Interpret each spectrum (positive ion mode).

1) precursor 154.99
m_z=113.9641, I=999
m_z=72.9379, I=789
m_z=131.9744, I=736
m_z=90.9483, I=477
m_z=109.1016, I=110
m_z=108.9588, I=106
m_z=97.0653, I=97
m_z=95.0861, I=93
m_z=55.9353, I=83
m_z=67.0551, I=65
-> Likely inorganic or metal-containing ion. RT = 2.6 min

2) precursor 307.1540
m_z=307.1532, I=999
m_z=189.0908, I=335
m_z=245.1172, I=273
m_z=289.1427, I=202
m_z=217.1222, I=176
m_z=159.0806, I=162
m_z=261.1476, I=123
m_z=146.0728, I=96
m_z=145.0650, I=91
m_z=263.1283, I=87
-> No confident match or formula. RT = 2.6 min

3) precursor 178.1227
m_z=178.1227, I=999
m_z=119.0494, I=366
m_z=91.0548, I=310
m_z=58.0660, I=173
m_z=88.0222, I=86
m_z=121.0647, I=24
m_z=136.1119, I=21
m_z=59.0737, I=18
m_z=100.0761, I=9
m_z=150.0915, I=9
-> Fragments with one fitting formula: 136.1119 C9H14N+, 121.0647 C8H9O+, 91.0548 C7H7+. Possible markers: 91.0548 (benzyl or tropylium). RT = 2.6 min

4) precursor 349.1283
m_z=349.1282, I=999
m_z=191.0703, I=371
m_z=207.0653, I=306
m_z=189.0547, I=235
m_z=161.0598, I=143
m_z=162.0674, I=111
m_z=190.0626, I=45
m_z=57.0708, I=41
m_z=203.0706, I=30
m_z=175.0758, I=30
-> Unassigned. RT = 2.7 min

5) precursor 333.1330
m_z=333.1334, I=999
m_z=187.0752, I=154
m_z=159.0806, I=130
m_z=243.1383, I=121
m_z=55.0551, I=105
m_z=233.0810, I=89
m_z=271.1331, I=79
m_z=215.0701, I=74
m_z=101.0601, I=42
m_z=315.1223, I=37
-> Fragments with one fitting formula: 101.0601 C5H9O2+. RT = 2.6 min

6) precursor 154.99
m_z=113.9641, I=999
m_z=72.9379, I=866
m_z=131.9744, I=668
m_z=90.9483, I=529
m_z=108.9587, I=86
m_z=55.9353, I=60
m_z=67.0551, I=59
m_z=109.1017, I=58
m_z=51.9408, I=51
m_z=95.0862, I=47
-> Likely inorganic or metal-containing ion. RT = 2.7 min

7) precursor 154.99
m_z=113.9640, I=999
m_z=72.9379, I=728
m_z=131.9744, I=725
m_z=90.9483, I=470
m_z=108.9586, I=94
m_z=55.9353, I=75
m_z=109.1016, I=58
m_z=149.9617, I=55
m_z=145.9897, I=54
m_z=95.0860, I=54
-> Likely inorganic or metal-containing ion. RT = 2.7 min

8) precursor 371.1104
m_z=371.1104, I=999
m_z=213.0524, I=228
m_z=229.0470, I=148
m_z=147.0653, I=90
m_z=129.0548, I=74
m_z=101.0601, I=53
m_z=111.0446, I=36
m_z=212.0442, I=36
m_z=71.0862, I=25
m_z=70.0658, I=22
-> Fragments with one fitting formula: 147.0653 C6H11O4+, 129.0548 C6H9O3+, 111.0446 C6H7O2+, 101.0601 C5H9O2+. RT = 2.7 min

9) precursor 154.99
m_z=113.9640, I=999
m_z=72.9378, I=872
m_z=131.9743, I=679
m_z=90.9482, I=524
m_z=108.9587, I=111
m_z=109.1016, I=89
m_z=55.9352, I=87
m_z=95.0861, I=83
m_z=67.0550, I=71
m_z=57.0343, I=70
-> Likely inorganic or metal-containing ion. RT = 2.6 min

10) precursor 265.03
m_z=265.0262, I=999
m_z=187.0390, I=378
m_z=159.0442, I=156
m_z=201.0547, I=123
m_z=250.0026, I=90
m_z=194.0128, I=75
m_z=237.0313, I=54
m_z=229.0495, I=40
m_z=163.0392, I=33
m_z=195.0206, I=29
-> Likely calcium adduct ion: CaC12H14O2Cl+. RT = 2.7 min

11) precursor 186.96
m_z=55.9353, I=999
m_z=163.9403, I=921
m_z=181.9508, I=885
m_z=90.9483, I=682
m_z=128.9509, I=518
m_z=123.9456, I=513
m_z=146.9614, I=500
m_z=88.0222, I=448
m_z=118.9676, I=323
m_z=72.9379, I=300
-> Likely inorganic or metal-containing ion. RT = 2.6 min

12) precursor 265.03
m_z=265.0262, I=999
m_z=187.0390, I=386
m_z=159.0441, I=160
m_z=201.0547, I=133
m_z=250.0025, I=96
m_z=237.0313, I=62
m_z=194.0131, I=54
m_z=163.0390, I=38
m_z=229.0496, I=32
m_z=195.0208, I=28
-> Likely calcium adduct ion: CaC12H14O2Cl+. RT = 2.7 min

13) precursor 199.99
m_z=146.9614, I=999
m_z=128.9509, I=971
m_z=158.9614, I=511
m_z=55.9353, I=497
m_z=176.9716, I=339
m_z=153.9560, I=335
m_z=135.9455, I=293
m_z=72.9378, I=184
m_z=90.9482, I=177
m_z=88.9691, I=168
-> Likely inorganic or metal-containing ion. RT = 2.7 min

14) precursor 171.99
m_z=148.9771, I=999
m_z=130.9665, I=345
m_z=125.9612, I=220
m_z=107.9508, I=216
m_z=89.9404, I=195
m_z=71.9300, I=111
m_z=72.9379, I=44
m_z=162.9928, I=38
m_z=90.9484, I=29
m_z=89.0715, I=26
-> Likely inorganic or metal-containing ion. RT = 2.7 min

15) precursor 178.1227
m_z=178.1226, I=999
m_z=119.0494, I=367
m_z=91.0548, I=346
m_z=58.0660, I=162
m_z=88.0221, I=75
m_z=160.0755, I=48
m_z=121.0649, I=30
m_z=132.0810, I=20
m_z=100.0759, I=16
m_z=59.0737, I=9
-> Fragments with one fitting formula: 132.0810 C9H10N+, 121.0649 C8H9O+, 91.0548 C7H7+. Possible markers: 91.0548 (benzyl or tropylium). RT = 2.7 min

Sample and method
Sample origin: Nigrospora oryzae
Mass spectrometer: Q Exactive Plus
Preparation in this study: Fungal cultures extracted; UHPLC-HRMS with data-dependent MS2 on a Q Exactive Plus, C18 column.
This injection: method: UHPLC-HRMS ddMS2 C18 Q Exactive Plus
Title: environmental fungi dataset 01
